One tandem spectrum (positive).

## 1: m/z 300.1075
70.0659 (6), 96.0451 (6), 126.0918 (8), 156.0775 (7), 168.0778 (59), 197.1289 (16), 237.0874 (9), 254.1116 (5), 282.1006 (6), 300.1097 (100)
Ion formula C13H18NO7+; adduct and structure open. This scan alone may not settle the call. Retention time: 2.6 min.

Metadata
Source given for the study: cereal vinegar sediment (food)
Acquired on: Q Exactive HF-X
Preparation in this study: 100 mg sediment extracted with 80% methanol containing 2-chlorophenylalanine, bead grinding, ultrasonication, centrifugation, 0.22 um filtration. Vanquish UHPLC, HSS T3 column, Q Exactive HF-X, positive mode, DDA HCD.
Material: cereal vinegar sediment
Method: positive mode, HSS T3, Q Exactive HF-X
Extract: 80% methanol
Study: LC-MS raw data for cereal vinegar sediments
